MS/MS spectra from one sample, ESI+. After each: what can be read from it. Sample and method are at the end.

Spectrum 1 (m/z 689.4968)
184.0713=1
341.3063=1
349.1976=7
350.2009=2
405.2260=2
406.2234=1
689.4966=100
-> Tentatively CCCCCC(O)C=CC1C(O)CC(O)C1CC=CCC(=O)OC(CO)COC(=O)CCCCCCCCCCCCCCC(C)C or a related isomer (C39H70O8, [M+Na]+). Retention time: 10.3 min.
Candidates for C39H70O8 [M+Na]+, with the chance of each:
  CCCCCCCCCCCCCCCCCC(=O)OCC(O)COC(=O)CC=CCC1C(O)CC(O)C1C=CC(O)CCCCC 7%
  CCCCCC(O)C=CC1C(O)CC(O)C1CC=CCC(=O)OCC(O)COC(=O)CCCCCCCCCCCCCCC(C)C 7%
  CCCCCCCCCCCCCCCCCC(=O)OCC(CO)OC(=O)CC=CCC1C(O)CC(O)C1C=CC(O)CCCCC 3%
  CCCCCC(O)C=CC1C(O)CC(O)C1CC=CCC(=O)OC(CO)COC(=O)CCCCCCCCCCCCCCC(C)C 3%
  not listed 80%

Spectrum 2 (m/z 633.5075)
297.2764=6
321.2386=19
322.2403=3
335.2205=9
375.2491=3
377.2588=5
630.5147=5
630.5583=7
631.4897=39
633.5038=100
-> Tentative composition C37H70NaO6+. A better scan would help confirm this. Retention time: 11.3 min.

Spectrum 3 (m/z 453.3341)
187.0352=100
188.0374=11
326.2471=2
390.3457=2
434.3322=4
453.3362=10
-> Tentative composition C28H46NaO3+. This ion alone may not settle the call. Retention time: 10.7 min.
Peaks:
  m/z 187.0352 C9H8NaO3+
  m/z 453.3362 precursor

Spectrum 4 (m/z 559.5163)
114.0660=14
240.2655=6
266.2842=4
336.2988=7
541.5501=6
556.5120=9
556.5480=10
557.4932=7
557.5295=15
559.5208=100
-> Reads as inorganic or metal-containing ion. A better scan would help confirm this. Retention time: 12.3 min.

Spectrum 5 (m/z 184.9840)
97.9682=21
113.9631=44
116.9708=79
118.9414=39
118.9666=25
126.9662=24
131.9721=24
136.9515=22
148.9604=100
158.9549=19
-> Reads as inorganic or metal-containing ion. Retention time: 13.3 min.

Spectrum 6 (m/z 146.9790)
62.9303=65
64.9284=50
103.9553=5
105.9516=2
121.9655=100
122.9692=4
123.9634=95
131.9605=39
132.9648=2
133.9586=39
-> Reads as inorganic or metal-containing ion. Retention time: 11.4 min.

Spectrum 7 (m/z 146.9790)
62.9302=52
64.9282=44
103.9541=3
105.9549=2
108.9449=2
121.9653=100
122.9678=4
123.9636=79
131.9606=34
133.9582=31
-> Reads as inorganic or metal-containing ion. Retention time: 11.9 min.

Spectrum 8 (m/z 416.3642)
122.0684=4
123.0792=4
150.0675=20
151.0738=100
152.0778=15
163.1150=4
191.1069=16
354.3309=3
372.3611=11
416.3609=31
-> Ranked ion formulas (unconfirmed): C26H46N3O+ (46% of fragment height). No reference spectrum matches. Retention time: 10.9 min.

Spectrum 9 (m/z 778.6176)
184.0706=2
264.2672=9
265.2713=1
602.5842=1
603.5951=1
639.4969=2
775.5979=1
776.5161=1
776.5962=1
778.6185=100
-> Probably HexCer 40:4;O2, C46H83NO8, as [M+H]+. Retention time: 11.7 min.
Peaks:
  m/z 264.2672 C18H34N+
  m/z 602.5842 C40H76NO2+
  m/z 778.6185 precursor

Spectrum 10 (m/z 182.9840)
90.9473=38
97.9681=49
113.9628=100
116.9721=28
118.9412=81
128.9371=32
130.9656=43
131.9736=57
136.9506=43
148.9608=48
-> Reads as inorganic or metal-containing ion. Retention time: 13.4 min.

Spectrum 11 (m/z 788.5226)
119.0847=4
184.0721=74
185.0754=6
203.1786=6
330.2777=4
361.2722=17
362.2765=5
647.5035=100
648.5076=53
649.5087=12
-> Ion formula C45H75NO8P+; adduct and structure open. Class: Glycerophospholipids. Retention time: 10.3 min.
Peaks:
  m/z 119.0847 C9H11+
  m/z 184.0721 C5H15NO4P+
  m/z 203.1786 C15H23+
  m/z 330.2777 C22H36NO+
  m/z 361.2722 C23H37O3+
  m/z 648.5076 C39H71NO4P+

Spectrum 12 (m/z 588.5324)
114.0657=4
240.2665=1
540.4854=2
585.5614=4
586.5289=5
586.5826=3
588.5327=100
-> Tentative composition C38H70NO3+. A better scan would help confirm this. Retention time: 12.1 min.

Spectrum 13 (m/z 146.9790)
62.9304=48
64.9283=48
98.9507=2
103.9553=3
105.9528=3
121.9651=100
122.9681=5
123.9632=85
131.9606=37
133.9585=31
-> Reads as inorganic or metal-containing ion. Retention time: 13.1 min.

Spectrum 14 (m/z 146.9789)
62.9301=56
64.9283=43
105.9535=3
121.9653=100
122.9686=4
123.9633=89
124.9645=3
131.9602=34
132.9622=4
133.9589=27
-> Reads as inorganic or metal-containing ion. Retention time: 10.9 min.

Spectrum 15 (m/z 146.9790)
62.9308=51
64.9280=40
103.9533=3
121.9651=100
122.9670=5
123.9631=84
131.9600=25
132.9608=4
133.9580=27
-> Reads as inorganic or metal-containing ion. Retention time: 10.3 min.

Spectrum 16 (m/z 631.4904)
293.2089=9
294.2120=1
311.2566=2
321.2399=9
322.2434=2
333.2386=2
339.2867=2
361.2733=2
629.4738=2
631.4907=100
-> Tentative composition C37H68NaO6+. Retention time: 11.0 min.
Peaks:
  m/z 293.2089 C18H29O3+
  m/z 311.2566 C19H35O3+
  m/z 321.2399 C20H33O3+
  m/z 333.2386 C19H34NaO3+
  m/z 361.2733 C23H37O3+
  m/z 631.4907 precursor

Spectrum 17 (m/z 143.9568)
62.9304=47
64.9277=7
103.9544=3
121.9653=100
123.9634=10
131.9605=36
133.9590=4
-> Reads as inorganic or metal-containing ion. Retention time: 12.9 min.

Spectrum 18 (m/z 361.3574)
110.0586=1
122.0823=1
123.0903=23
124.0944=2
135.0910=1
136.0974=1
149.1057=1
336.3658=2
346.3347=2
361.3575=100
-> By mass alone: 149.1057 C9H13N2+, 135.0910 C8H11N2+, 123.0903 C7H11N2+. Ranked ion formulas (unconfirmed): C24H45N2+ (43% of fragment height). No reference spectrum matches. Retention time: 11.5 min.

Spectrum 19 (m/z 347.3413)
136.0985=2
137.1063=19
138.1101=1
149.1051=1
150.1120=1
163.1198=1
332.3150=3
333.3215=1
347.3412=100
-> Tentative composition C23H43N2+. Retention time: 10.9 min.
Peaks:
  m/z 136.0985 C8H12N2+•
  m/z 137.1063 C8H13N2+
  m/z 332.3150 C22H40N2+•
  m/z 347.3412 precursor

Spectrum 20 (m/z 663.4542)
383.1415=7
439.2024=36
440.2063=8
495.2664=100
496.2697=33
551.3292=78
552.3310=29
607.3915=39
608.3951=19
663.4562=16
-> Likely Tris(2,4-di-tert-butylphenyl)phosphate, CC(C)(C)c1ccc(OP(=O)(Oc2ccc(C(C)(C)C)cc2C(C)(C)C)Oc2ccc(C(C)(C)C)cc2C(C)(C)C)c(C(C)(C)C)c1 (C42H63O4P, [M+H]+). Retention time: 11.8 min.

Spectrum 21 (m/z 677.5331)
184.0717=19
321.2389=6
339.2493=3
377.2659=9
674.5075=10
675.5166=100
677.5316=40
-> Ion formula C39H74NaO7+; adduct and structure open. A better scan would help confirm this. Retention time: 10.6 min.

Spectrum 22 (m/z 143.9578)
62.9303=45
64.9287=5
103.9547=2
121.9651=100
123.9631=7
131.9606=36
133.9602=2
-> Reads as inorganic or metal-containing ion. Retention time: 12.4 min.

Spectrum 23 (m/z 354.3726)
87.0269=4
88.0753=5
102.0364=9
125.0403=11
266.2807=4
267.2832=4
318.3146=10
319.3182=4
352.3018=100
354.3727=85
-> Tentative composition C23H48NO+. A better scan would help confirm this. Retention time: 10.6 min.

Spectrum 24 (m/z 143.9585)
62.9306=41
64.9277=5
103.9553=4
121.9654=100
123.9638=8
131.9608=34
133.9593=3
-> Reads as inorganic or metal-containing ion. Retention time: 12.9 min.

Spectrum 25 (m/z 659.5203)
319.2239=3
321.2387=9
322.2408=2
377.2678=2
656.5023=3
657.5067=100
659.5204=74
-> Ion formula C39H72NaO6+; adduct and structure open. A better scan would help confirm this. Retention time: 11.0 min.

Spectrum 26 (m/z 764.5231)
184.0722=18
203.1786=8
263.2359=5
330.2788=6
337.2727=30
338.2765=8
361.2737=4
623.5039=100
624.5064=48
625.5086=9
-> Ion formula C43H75NO8P+; adduct and structure open. Retention time: 10.6 min.

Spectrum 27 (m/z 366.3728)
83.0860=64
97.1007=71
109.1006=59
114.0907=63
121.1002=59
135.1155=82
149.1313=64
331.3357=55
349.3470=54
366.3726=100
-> A weak lead: FA 24:1 amide, C24H47NO, [M+H]+. Retention time: 10.3 min.
Peaks:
  m/z 83.0860 C6H11+
  m/z 97.1007 C7H13+
  m/z 109.1006 C8H13+
  m/z 114.0907 C6H12NO+
  m/z 121.1002 C9H13+
  m/z 135.1155 C10H15+
  m/z 149.1313 C11H17+
  m/z 331.3357 C24H43+
  m/z 366.3726 precursor

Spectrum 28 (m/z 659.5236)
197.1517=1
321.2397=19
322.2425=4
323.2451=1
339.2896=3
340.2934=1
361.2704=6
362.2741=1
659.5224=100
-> Likely formula C39H72O6 ([M+Na]+, ion C39H72NaO6+). Class: Glycerolipids. Retention time: 11.4 min.
Candidates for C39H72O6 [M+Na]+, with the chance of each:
  CCCCCCC(O)CC=CCCCCCCCC(=O)OCCCOC(=O)CCCCCCCC=CCC(O)CCCCCC 11%
  CCCCCCC(O)CC=CCCCCCCCC(=O)OCC(C)OC(=O)CCCCCCCC=CCC(O)CCCCCC 6%
  not listed 83%

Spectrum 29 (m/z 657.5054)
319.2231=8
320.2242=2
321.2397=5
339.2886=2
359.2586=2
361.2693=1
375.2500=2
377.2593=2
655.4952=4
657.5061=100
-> Likely formula C39H70O6 ([M+Na]+, ion C39H70NaO6+). Retention time: 11.1 min.
Peaks:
  m/z 319.2231 C18H32NaO3+
  m/z 339.2886 C21H39O3+
  m/z 361.2693 C21H38NaO3+
  m/z 657.5061 precursor

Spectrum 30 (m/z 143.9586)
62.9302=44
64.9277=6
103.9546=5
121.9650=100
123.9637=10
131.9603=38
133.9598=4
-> Reads as inorganic or metal-containing ion. Retention time: 11.6 min.

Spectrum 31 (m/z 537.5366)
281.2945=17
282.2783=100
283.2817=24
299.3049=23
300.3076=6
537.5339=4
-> Tentatively N-[2-(hexadecanoylamino)ethyl]hexadecanamide, CCCCCCCCCCCCCCCC(=O)NCCNC(=O)CCCCCCCCCCCCCCC or a related isomer (C34H68N2O2, [M+H]+). Class: Fatty Acyls. Retention time: 12.0 min.
Candidates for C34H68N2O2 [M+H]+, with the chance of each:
  N-[2-(hexadecanoylamino)ethyl]hexadecanamide, CCCCCCCCCCCCCCCC(=O)NCCNC(=O)CCCCCCCCCCCCCCC 68%
  not listed 32%
Peaks:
  m/z 281.2945 C18H37N2+
  m/z 282.2783 C18H36NO+
  m/z 299.3049 C18H39N2O+
  m/z 537.5339 precursor

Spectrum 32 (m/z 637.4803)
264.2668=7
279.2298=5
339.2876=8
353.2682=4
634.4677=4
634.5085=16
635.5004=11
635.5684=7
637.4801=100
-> Tentative composition C39H66NaO5+. A better scan would help confirm this. Retention time: 11.2 min.

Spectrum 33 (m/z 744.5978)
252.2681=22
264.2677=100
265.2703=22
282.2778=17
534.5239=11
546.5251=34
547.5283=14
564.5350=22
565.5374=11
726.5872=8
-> A weak lead: HexCer 36:1;O3, C42H81NO9, [M+H]+. Retention time: 10.9 min.
Peaks:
  m/z 252.2681 C17H34N+
  m/z 264.2677 C18H34N+
  m/z 282.2778 C18H36NO+
  m/z 534.5239 C35H68NO2+
  m/z 726.5872 C42H80NO8+

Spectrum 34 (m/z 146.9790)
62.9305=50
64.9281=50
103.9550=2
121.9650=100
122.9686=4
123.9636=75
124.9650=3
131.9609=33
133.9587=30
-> Reads as inorganic or metal-containing ion. Retention time: 12.4 min.

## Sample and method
Source given for the study: food metagenome
MS platform: maXis
Extract: ethanol-water
Method: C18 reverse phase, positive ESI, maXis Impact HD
Material: food
Study: GFOP - Food - Plate1-26;28
